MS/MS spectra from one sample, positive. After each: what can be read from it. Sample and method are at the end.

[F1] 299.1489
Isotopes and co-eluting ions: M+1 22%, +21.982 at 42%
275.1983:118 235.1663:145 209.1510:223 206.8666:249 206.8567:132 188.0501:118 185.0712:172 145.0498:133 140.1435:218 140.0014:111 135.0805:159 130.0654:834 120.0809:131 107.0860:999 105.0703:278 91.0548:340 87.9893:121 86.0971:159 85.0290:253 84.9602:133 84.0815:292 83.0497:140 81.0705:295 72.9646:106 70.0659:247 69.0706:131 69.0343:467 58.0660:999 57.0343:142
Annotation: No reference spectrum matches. No formula scored well. Small ions: 130.0654 C9H8N+, 107.0860 C8H11+, 69.0343 C4H5O+. Possible markers: 130.0654 (indole methylene). RT = 304 s Energy setting: 55.

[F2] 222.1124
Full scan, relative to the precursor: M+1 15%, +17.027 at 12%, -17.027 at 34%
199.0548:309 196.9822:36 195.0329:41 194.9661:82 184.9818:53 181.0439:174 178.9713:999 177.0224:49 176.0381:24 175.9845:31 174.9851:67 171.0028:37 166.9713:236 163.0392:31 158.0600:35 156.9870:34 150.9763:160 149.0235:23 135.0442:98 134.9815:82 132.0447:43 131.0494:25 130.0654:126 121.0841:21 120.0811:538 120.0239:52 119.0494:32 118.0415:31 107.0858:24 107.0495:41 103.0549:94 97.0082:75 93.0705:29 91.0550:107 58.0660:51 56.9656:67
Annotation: Peaks explained: 135.0442 C8H7O2+, 130.0654 C9H8N+, 120.0811 C8H10N+, 103.0549 C8H7+, 91.0550 C7H7+, 58.0660 C3H8N+. Ion C12H16NO3+, likely [M+H]+ of C12H15NO3; structure open. Much of the strong signal is not assigned to this ion. RT = 305 s Energy setting: 55.

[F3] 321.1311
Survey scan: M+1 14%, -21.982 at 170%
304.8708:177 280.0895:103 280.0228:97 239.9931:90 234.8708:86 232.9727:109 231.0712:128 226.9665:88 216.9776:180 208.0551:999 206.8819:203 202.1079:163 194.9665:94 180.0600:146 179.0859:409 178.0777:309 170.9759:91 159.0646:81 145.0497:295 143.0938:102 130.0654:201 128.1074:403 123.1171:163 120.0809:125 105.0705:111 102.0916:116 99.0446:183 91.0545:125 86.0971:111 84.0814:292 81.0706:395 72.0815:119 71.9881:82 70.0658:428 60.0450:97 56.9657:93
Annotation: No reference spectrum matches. No formula scored well. Small ions: 128.1074 C7H14NO+, 81.0706 C6H9+, 70.0658 C4H8N+. Possible markers: 70.0658 (proline immonium). RT = 305 s Energy setting: 55.

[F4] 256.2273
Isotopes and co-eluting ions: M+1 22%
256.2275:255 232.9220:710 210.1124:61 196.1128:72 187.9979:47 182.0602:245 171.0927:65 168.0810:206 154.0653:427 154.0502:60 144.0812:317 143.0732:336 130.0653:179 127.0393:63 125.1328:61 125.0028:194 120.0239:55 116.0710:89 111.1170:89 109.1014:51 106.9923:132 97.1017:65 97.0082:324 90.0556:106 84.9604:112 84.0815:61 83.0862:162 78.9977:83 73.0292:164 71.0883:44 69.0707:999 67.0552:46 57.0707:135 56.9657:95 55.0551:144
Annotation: Fragments: 90.0556 C3H8NO2+, 83.0862 C6H11+, 73.0292 C3H5O2+, 69.0707 C5H9+, 57.0707 C4H9+, 55.0551 C4H7+. Ion formula probably C15H30NO2+. Much of the strong signal is not assigned to this ion. RT = 306 s Energy setting: 55.

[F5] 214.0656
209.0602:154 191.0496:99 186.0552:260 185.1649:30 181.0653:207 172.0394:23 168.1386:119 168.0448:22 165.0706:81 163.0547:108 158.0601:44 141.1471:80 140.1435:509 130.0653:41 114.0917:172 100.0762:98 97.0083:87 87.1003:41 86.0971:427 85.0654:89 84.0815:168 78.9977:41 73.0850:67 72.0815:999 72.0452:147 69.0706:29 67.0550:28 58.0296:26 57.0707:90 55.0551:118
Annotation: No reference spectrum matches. No formula scored well. Small ions: 114.0917 C6H12NO+, 84.0815 C5H10N+, 72.0815 C4H10N+. Possible markers: 84.0815 (lysine or pipecolate immonium). The spectrum may be mixed. RT = 306 s Energy setting: 55.

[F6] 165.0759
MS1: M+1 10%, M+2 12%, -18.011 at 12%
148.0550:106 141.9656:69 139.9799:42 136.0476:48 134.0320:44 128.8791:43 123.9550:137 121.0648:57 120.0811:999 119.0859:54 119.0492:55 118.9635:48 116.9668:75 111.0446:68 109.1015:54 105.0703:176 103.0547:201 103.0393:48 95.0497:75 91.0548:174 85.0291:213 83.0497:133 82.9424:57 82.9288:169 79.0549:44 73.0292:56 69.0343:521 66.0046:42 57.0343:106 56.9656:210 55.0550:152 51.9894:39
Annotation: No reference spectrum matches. No formula scored well. Small ions: 73.0292 C3H5O2+, 57.0343 C3H5O+, 55.0550 C4H7+. RT = 306 s Energy setting: 55.

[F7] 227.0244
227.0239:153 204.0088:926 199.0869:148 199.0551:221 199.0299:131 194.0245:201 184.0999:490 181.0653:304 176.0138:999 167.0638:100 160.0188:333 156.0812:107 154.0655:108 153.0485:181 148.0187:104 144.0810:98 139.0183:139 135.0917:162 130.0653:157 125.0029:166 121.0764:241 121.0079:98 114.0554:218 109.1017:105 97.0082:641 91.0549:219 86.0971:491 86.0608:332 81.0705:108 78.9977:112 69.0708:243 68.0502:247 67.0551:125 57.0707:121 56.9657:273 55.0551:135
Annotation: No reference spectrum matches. No formula scored well. Small ions: 91.0549 C7H7+, 69.0708 C5H9+, 68.0502 C4H6N+. Possible markers: 91.0549 (benzyl or tropylium). The spectrum may be mixed. RT = 308 s Energy setting: 55.

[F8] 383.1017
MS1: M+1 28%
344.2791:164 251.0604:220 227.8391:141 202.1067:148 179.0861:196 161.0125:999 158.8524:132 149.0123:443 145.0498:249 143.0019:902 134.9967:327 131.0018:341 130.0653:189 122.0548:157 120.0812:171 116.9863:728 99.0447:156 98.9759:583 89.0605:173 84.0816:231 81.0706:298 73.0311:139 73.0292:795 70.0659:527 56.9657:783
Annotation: Ion formula probably C21H16N2NaO4+. Another ion of the same compound would help confirm this. RT = 308 s Energy setting: 55.

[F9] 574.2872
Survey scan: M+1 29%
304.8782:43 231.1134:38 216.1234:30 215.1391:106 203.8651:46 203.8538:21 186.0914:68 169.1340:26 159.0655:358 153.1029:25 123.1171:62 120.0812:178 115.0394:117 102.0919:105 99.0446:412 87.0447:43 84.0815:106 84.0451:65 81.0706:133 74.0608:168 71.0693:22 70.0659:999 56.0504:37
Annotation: Ion formula probably C27H44NO12+. This scan alone may not settle the call. RT = 309 s Energy setting: 55.

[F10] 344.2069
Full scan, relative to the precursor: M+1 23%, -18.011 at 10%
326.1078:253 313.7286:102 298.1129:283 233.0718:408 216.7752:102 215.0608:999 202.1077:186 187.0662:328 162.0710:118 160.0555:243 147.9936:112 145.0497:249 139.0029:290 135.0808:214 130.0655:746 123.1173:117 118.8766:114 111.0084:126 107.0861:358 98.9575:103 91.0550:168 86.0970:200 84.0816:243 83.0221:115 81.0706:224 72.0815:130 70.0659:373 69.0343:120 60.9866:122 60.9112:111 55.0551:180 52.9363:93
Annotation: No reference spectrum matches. No formula scored well. Small ions: 130.0655 C9H8N+, 107.0861 C8H11+, 70.0659 C4H8N+. Possible markers: 130.0655 (indole methylene), 70.0659 (proline immonium). RT = 309 s Energy setting: 55.

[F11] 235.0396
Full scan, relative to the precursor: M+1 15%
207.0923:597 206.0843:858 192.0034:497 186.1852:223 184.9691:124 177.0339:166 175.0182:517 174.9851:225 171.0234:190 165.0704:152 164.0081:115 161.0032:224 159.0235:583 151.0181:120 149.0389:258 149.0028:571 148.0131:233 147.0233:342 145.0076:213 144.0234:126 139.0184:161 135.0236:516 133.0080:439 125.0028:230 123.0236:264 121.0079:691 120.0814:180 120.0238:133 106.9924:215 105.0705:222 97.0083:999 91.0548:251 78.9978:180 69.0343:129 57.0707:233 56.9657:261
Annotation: Likely calcium adduct ion: CaC9H11N2O3+. RT = 310 s Energy setting: 55.

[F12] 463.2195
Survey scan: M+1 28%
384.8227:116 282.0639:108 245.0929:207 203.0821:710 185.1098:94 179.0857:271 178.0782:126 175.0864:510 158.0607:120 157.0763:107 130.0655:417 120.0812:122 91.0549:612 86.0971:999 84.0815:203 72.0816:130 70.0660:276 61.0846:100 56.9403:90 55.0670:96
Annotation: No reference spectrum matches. No formula scored well. Small ions: 130.0655 C9H8N+, 91.0549 C7H7+, 86.0971 C5H12N+. Possible markers: 130.0655 (indole methylene), 91.0549 (benzyl or tropylium), 86.0971 (leucine or isoleucine immonium). RT = 310 s Energy setting: 55.

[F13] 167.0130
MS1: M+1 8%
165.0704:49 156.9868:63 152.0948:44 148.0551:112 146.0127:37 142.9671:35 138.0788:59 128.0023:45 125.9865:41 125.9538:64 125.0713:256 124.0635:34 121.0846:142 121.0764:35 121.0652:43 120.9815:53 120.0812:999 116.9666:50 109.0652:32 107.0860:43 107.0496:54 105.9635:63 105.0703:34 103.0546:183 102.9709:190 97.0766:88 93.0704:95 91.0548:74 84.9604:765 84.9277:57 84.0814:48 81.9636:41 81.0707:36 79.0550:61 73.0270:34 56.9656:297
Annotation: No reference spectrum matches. No formula scored well. RT = 310 s Energy setting: 55.

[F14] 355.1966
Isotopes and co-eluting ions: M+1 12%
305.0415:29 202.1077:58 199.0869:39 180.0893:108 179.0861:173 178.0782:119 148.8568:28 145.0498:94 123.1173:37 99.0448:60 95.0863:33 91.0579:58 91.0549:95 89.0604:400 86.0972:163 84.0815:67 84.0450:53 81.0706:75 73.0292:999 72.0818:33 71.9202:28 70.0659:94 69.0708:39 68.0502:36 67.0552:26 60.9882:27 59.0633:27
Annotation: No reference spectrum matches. No formula scored well. Small ions: 89.0604 C4H9O2+, 86.0972 C5H12N+, 73.0292 C3H5O2+. Possible markers: 89.0604 (polyethylene glycol unit), 86.0972 (leucine or isoleucine immonium). RT = 310 s Energy setting: 55.

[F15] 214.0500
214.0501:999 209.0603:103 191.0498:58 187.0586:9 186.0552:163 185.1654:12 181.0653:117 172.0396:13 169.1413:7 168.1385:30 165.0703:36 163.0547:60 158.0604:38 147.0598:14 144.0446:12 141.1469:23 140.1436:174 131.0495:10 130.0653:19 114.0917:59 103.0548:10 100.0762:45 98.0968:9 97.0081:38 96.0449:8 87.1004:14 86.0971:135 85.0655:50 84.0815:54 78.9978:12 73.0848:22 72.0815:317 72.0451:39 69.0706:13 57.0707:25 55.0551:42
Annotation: The ion is C12H8NO3+. This scan alone may not settle the call. The spectrum may be mixed. RT = 311 s Energy setting: 55.

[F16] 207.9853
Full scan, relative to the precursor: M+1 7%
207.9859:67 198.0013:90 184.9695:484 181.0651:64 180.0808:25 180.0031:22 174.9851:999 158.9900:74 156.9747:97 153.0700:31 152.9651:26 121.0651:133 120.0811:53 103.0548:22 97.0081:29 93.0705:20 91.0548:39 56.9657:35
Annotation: Reads as inorganic or metal-containing ion. RT = 312 s Energy setting: 55.

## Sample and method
Source: Bacteroides fragilis
MS platform: Thermo Q-Exactive HF
Preparation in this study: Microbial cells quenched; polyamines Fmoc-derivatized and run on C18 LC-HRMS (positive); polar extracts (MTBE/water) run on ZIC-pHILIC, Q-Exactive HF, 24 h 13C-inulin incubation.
Time: 24 h
Strain: ATCC 25285
Method: Fmoc-derivatization-LC-HRMS
Material: microbial cells
Treatment: 13C-labelled inulin tracer
Title: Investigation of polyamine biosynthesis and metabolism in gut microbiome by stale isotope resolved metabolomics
